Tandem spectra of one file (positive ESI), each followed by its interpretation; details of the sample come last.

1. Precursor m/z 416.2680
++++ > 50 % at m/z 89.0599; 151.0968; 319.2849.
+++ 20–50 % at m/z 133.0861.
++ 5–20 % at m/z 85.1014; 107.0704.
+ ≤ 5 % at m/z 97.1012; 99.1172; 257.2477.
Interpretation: [M+NH4]+ of C18H38O7S; probably 2-[2-(2-dodecoxyethoxy)ethoxy]ethyl hydrogen sulfate, CCCCCCCCCCCCOCCOCCOCCOS(=O)(=O)O or a near isomer. Likely class: Organic sulfuric acids and derivatives. Retention time: 683 s.
Assigned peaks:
  319.2849 C18H39O4+ (H3NO3S lost)
  257.2477 C16H33O2+
  151.0968 C6H15O4+
  133.0861 C6H13O3+
  107.0704 C4H11O3+
  89.0599 C4H9O2+
  85.1014 C6H13+
Structure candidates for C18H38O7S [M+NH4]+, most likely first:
  2-[2-(2-dodecoxyethoxy)ethoxy]ethyl hydrogen sulfate, CCCCCCCCCCCCOCCOCCOCCOS(=O)(=O)O, p=0.70
  something else, p=0.30

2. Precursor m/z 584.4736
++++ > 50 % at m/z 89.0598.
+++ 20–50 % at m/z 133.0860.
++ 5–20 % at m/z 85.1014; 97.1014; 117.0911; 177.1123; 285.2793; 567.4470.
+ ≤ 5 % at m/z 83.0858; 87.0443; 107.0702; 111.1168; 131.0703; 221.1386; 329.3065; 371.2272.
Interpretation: [M+NH4]+ of C30H62O9; a weak lead is CCCCCCCCCCCCCCOCCOCCOCCOCCOCCOCCOCCOCCO or something close to it. Retention time: 680 s.
Assigned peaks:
  567.4470 C30H63O9+ (NH3 lost)
  371.2272 C16H35O9+
  285.2793 C18H37O2+
  177.1123 C8H17O4+
  133.0860 C6H13O3+
  117.0911 C6H13O2+
  97.1014 C7H13+
  89.0598 C4H9O2+
  87.0443 C4H7O2+
  85.1014 C6H13+
Structure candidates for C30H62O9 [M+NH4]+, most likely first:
  CCCCCCCCCCCCCCOCCOCCOCCOCCOCCOCCOCCOCCO, p=0.65
  something else, p=0.35

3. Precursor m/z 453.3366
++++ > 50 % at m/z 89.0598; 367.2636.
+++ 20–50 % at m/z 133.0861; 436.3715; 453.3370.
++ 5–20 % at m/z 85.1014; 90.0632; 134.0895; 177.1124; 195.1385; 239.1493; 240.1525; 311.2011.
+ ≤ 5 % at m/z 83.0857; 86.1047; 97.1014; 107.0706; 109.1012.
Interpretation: Ion formula probably C30H45O3+. This scan alone may not settle the call. Retention time: 683 s.
Assigned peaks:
  453.3370 C30H45O3+ precursor
  367.2636 C25H35O2+ (C5H10O lost)
  311.2011 C21H27O2+
  195.1385 C12H19O2+
  109.1012 C8H13+
  107.0706 C4H11O3+
  97.1014 C7H13+
  85.1014 C6H13+
  83.0857 C6H11+

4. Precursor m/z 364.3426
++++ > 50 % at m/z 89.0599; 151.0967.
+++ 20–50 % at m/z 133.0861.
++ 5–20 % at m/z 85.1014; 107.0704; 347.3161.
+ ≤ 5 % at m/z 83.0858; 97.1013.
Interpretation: [M+NH4]+ of C20H42O4; a weak lead is 2-[2-(2-tetradecoxyethoxy)ethoxy]ethanol, CCCCCCCCCCCCCCOCCOCCOCCO or something close to it. Retention time: 684 s.
Assigned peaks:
  347.3161 C20H43O4+ (NH3 lost)
  151.0967 C6H15O4+
  107.0704 C4H11O3+
  85.1014 C6H13+
Structure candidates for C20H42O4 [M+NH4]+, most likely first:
  2-[2-(2-tetradecoxyethoxy)ethoxy]ethanol, CCCCCCCCCCCCCCOCCOCCOCCO, p=0.61
  something else, p=0.39

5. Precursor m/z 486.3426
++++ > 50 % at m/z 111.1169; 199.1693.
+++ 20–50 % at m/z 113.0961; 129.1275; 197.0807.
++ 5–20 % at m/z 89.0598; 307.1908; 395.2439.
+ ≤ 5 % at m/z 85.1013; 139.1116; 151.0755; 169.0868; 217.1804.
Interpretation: Candidate ion formulas, none certain: C26H48NO7+ 0.65. Assuming C26H48NO7+: fragment formulas: 217.1804 C12H25O3+, 199.1693 C12H23O2+, 197.0807 C10H13O4+, 139.1116 C9H15O+, 129.1275 C8H17O+, 113.0961 C7H13O+, 111.1169 C8H15+. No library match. Retention time: 678 s.

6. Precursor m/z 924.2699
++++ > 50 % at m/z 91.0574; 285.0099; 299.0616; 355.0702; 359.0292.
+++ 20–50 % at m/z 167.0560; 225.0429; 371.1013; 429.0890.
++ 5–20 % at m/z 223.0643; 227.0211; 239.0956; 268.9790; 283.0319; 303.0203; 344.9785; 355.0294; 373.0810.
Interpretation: Reads as siloxane background ion. Retention time: 676 s.

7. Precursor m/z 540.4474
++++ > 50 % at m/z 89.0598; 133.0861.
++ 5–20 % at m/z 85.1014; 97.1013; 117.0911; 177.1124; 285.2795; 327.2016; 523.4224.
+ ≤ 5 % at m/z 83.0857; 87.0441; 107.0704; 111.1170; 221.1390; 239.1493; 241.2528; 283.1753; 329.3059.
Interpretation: [M+NH4]+ of C28H58O8; a weak lead is CCCCCCCCCCCCCCOCCOCCOCCOCCOCCOCCOCCO or something close to it. Retention time: 681 s.
Assigned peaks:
  523.4224 C28H59O8+ (NH3 lost)
  327.2016 C14H31O8+
  285.2795 C18H37O2+
  117.0911 C6H13O2+
  97.1013 C7H13+
  85.1014 C6H13+
  83.0857 C6H11+
Structure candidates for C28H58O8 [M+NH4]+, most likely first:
  CCCCCCCCCCCCCCOCCOCCOCCOCCOCCOCCOCCO, p=0.53
  something else, p=0.47

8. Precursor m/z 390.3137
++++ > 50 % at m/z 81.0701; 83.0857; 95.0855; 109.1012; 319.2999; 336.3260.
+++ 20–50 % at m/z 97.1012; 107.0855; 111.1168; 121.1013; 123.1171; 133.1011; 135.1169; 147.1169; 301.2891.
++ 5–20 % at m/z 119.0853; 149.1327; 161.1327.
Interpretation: By mass alone: 161.1327 C12H17+, 149.1327 C11H17+, 147.1169 C11H15+, 135.1169 C10H15+, 133.1011 C10H13+, 123.1171 C9H15+, 121.1013 C9H13+, 119.0853 C9H11+, 111.1168 C8H15+, 109.1012 C8H13+, 107.0855 C8H11+, 97.1012 C7H13+, 95.0855 C7H11+, 83.0857 C6H11+, 81.0701 C6H9+. Formula: undetermined. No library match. Retention time: 669 s.

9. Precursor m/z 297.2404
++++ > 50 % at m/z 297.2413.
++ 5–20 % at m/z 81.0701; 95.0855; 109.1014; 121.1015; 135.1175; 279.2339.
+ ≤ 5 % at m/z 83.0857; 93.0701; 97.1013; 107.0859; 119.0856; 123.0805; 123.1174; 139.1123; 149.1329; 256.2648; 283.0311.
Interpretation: Likely formula C16H34O3 ([M+Na]+, ion C16H34NaO3+). This ion alone may not settle the call. Retention time: 660 s.
Assigned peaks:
  297.2413 C16H34NaO3+ precursor
  149.1329 C11H17+
  139.1123 C9H15O+
  135.1175 C10H15+
  123.1174 C9H15+
  121.1015 C9H13+
  109.1014 C8H13+
  107.0859 C8H11+
  97.1013 C7H13+
  95.0855 C7H11+
  93.0701 C7H9+
  83.0857 C6H11+
  81.0701 C6H9+

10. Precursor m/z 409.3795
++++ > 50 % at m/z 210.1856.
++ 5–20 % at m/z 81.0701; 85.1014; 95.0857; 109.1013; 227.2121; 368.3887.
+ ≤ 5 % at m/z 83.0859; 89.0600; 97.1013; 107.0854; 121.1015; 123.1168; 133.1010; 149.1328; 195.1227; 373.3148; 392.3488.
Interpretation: Ion formula probably C25H49N2O2+. Retention time: 661 s.
Assigned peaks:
  227.2121 C13H27N2O+
  210.1856 C13H24NO+
  109.1013 C8H13+
  95.0857 C7H11+
  85.1014 C6H13+
  81.0701 C6H9+

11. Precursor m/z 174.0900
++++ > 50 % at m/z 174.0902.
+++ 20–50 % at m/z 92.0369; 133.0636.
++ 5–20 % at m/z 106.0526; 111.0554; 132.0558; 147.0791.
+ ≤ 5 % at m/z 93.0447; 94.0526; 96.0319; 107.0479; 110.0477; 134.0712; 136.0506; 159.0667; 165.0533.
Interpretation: Losses from the precursor: HCN to 147.0791. By mass alone: 132.0558 C7H6N3+. Formula: undetermined. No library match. Retention time: 680 s.

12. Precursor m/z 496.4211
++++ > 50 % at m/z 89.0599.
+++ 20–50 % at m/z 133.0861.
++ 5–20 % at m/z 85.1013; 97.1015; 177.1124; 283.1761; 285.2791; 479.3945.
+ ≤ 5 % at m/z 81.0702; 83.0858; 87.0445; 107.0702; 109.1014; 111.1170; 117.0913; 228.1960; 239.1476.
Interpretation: [M+NH4]+ of C26H54O7; a weak lead is 3,6,9,12,15,18-Hexaoxadotriacontan-1-ol, CCCCCCCCCCCCCCOCCOCCOCCOCCOCCOCCO or something close to it. Likely class: Organooxygen compounds. Retention time: 683 s.
Assigned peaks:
  479.3945 C26H55O7+ (NH3 lost)
  283.1761 C12H27O7+
  97.1015 C7H13+
  85.1013 C6H13+
  83.0858 C6H11+
Structure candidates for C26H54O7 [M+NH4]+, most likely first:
  3,6,9,12,15,18-Hexaoxadotriacontan-1-ol, CCCCCCCCCCCCCCOCCOCCOCCOCCOCCOCCO, p=0.59
  something else, p=0.41

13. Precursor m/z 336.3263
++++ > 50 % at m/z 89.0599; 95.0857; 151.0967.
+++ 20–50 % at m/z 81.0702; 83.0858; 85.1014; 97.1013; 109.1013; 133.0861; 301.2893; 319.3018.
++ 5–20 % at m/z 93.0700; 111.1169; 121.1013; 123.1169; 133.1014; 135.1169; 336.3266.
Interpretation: Ion formula probably C22H42NO+. Retention time: 659 s.
Assigned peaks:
  336.3266 C22H42NO+ precursor
  301.2893 C22H37+ (H2O + NH3 lost)
  135.1169 C10H15+
  133.1014 C10H13+
  123.1169 C9H15+
  121.1013 C9H13+
  111.1169 C8H15+
  109.1013 C8H13+
  97.1013 C7H13+
  95.0857 C7H11+
  93.0700 C7H9+
  85.1014 C6H13+
  83.0858 C6H11+
  81.0702 C6H9+

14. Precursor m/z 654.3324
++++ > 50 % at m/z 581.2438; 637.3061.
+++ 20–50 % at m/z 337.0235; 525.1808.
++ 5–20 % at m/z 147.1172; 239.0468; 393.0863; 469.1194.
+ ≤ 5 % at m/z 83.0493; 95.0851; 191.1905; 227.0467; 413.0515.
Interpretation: Tentatively CC(C)(C)c1ccc(OP2(=O)OCC3(CO2)COP(=O)(Oc2ccc(C(C)(C)C)cc2C(C)(C)C)OC3)c(C(C)(C)C)c1 (C33H50O8P2, [M+NH4]+). Retention time: 665 s.
Assigned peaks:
  637.3061 C33H51O8P2+ (NH3 lost)
  581.2438 C29H43O8P2+ (C4H11N lost)
  525.1808 C25H35O8P2+
  393.0863 C15H23O8P2+
  337.0235 C11H15O8P2+
  239.0468 C11H12O4P+
  147.1172 C11H15+
Structure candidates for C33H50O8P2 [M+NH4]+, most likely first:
  CC(C)(C)c1ccc(OP2(=O)OCC3(CO2)COP(=O)(Oc2ccc(C(C)(C)C)cc2C(C)(C)C)OC3)c(C(C)(C)C)c1, p=0.66
  something else, p=0.34

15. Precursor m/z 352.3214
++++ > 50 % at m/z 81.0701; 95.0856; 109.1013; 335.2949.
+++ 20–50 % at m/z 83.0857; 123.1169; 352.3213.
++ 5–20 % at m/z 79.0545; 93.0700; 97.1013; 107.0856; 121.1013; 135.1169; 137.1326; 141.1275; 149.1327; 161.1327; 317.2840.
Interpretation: A weak lead: FA 22:3, C22H38O2, [M+NH4]+. Retention time: 663 s.
Assigned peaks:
  352.3213 C22H42NO2+ precursor
  335.2949 C22H39O2+ (NH3 lost)
  317.2840 C22H37O+ (H2O + NH3 lost)
  161.1327 C12H17+
  149.1327 C11H17+
  141.1275 C9H17O+
  137.1326 C10H17+
  135.1169 C10H15+
  123.1169 C9H15+
  121.1013 C9H13+
  109.1013 C8H13+
  107.0856 C8H11+
  97.1013 C7H13+
  95.0856 C7H11+
  93.0700 C7H9+
  83.0857 C6H11+
  81.0701 C6H9+
  79.0545 C6H7+

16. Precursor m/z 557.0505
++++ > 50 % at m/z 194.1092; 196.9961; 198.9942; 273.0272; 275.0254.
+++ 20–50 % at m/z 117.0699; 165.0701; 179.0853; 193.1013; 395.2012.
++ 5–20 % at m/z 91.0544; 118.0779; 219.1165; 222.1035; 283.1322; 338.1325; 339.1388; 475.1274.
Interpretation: By mass alone: 117.0699 C9H9+, 91.0544 C7H7+. Often a marker: 91.0544 (benzyl or tropylium); isomers are possible. Formula: undetermined. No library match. Retention time: 678 s.

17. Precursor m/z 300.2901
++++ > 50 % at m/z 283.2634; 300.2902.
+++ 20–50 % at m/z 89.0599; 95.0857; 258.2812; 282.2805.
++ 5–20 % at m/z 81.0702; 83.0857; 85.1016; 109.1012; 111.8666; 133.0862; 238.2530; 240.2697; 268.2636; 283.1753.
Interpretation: [M+H]+ of C18H37NO2; a weak lead is Palmitoylethanolamide, CCCCCCCCCCCCCCCC(=O)NCCO or something close to it. Retention time: 662 s.
Assigned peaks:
  300.2902 C18H38NO2+ precursor
  283.2634 C18H35O2+ (NH3 lost)
  268.2636 C17H34NO+ (CH4O lost)
  240.2697 C16H34N+ (C2H4O2 lost)
  238.2530 C16H32N+ (C2H6O2 lost)
  109.1012 C8H13+
  95.0857 C7H11+
  85.1016 C6H13+
  83.0857 C6H11+
  81.0702 C6H9+
Structure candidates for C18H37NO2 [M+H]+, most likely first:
  Palmitoylethanolamide, CCCCCCCCCCCCCCCC(=O)NCCO, p=0.30
  2-aminoethyl hexadecanoate, CCCCCCCCCCCCCCCC(=O)OCCN, p=0.03
  N-(3-hydroxypropyl)pentadecanamide, CCCCCCCCCCCCCCC(=O)NCCCO, p=0.03
  something else, p=0.64

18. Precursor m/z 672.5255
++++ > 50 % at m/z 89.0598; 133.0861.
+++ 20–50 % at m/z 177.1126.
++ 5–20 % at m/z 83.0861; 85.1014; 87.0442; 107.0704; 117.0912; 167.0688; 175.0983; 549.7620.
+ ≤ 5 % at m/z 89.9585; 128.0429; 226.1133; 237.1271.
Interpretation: [M+NH4]+ of C34H70O11; a weak lead is CCCCCCCCCCCCCCOCCOCCOCCOCCOCCOCCOCCOCCOCCOCCO or something close to it. Retention time: 680 s.
Assigned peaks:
  237.1271 C17H17O+
  177.1126 C8H17O4+
  133.0861 C6H13O3+
  117.0912 C6H13O2+
  107.0704 C4H11O3+
  89.0598 C4H9O2+
  87.0442 C4H7O2+
  85.1014 C6H13+
  83.0861 C6H11+
Structure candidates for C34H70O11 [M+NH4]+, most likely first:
  CCCCCCCCCCCCCCOCCOCCOCCOCCOCCOCCOCCOCCOCCOCCO, p=0.56
  something else, p=0.44

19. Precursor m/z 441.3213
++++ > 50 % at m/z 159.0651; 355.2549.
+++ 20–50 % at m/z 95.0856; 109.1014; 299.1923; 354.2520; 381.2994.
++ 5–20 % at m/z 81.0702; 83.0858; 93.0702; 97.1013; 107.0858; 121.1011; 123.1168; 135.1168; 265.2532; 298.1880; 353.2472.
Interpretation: The ion is C25H45O6+. Likely class: Glycerolipids. Retention time: 671 s.
Assigned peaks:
  381.2994 C23H41O4+ (C2H4O2 lost)
  353.2472 C24H33O2+ (CH12O4 lost)
  265.2532 C18H33O+
  159.0651 C7H11O4+
  135.1168 C10H15+
  123.1168 C9H15+
  121.1011 C9H13+
  109.1014 C8H13+
  107.0858 C8H11+
  97.1013 C7H13+
  95.0856 C7H11+
  93.0702 C7H9+
  83.0858 C6H11+
  81.0702 C6H9+

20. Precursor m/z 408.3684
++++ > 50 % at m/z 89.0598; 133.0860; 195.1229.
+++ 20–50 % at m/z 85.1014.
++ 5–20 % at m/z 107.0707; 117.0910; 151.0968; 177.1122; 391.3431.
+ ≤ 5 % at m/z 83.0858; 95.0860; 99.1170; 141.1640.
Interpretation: [M+NH4]+ of C22H46O5; a weak lead is 2-[2-[2-(2-tetradecoxyethoxy)ethoxy]ethoxy]ethanol, CCCCCCCCCCCCCCOCCOCCOCCOCCO or something close to it. Likely class: Organooxygen compounds. Retention time: 679 s.
Assigned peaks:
  391.3431 C22H47O5+ (NH3 lost)
  195.1229 C8H19O5+
  151.0968 C6H15O4+
  117.0910 C6H13O2+
  107.0707 C4H11O3+
  85.1014 C6H13+
Structure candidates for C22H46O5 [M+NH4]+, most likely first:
  2-[2-[2-(2-tetradecoxyethoxy)ethoxy]ethoxy]ethanol, CCCCCCCCCCCCCCOCCOCCOCCOCCO, p=0.68
  something else, p=0.32

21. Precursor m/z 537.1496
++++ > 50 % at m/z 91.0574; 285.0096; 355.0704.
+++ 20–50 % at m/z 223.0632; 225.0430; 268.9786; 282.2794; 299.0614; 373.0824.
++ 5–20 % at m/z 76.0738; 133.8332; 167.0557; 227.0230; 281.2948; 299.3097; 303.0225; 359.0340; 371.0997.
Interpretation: Reads as siloxane background ion. Retention time: 674 s.

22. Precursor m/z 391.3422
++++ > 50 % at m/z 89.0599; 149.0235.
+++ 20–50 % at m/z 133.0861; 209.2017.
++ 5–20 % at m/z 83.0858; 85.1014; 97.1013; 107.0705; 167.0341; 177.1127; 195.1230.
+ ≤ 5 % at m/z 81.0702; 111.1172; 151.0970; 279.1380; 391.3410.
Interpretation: [M+H]+ of C22H46O5; probably 2-[2-[2-(2-tetradecoxyethoxy)ethoxy]ethoxy]ethanol, CCCCCCCCCCCCCCOCCOCCOCCOCCO or a near isomer. Retention time: 682 s.
Assigned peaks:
  391.3410 C22H47O5+ precursor
  195.1230 C8H19O5+
  151.0970 C6H15O4+
  107.0705 C4H11O3+
  97.1013 C7H13+
  85.1014 C6H13+
  83.0858 C6H11+
Structure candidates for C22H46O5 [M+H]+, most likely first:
  2-[2-[2-(2-tetradecoxyethoxy)ethoxy]ethoxy]ethanol, CCCCCCCCCCCCCCOCCOCCOCCOCCO, p=0.70
  something else, p=0.30

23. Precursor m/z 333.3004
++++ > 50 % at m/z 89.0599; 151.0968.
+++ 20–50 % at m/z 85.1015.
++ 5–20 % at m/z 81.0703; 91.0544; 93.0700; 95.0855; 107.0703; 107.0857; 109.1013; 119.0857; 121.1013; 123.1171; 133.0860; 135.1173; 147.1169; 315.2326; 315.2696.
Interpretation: [M+H]+ of C19H40O4; a weak lead is 2-[2-(2-tridecoxyethoxy)ethoxy]ethanol, CCCCCCCCCCCCCOCCOCCOCCO or something close to it. Retention time: 660 s.
Assigned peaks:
  151.0968 C6H15O4+
  147.1169 C11H15+
  135.1173 C10H15+
  123.1171 C9H15+
  121.1013 C9H13+
  119.0857 C9H11+
  109.1013 C8H13+
  107.0857 C8H11+
  107.0703 C4H11O3+
  95.0855 C7H11+
  93.0700 C7H9+
  91.0544 C7H7+
  85.1015 C6H13+
  81.0703 C6H9+
Structure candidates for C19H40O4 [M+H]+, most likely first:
  2-[2-(2-tridecoxyethoxy)ethoxy]ethanol, CCCCCCCCCCCCCOCCOCCOCCO, p=0.18
  something else, p=0.82

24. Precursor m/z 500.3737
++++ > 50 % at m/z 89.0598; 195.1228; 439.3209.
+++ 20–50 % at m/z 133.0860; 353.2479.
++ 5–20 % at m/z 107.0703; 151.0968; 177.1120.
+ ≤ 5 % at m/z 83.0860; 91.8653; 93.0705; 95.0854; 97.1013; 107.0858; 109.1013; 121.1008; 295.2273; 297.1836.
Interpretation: The ion is C31H50NO4+. This scan alone may not settle the call. Retention time: 675 s.
Assigned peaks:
  439.3209 C29H43O3+ (C2H7NO lost)
  353.2479 C24H33O2+
  151.0968 C6H15O4+
  107.0703 C4H11O3+
  83.0860 C6H11+

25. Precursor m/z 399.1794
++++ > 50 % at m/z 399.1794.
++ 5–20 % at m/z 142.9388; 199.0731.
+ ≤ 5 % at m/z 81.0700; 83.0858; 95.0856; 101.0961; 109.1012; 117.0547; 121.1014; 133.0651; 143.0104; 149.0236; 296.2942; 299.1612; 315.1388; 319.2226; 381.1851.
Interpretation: Ion formula probably C21H28NaO6+. Retention time: 661 s.
Assigned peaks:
  399.1794 C21H28NaO6+ precursor
  299.1612 C17H24NaO3+
  199.0731 C11H12NaO2+
  149.0236 C8H5O3+
  143.0104 C7H4NaO2+
  133.0651 C9H9O+
  121.1014 C9H13+
  117.0547 C5H9O3+
  109.1012 C8H13+
  101.0961 C6H13O+
  95.0856 C7H11+
  83.0858 C6H11+
  81.0700 C6H9+

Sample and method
Source given for the study: environmental samples
Acquired on: Q Exactive
Method: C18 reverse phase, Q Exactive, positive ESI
Extract: solid phase extraction (PPL), methanol
Material: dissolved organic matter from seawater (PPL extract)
Title: Lab ETNP 2017 and 2018
Tags: DOM, marine metabolomes
MassIVE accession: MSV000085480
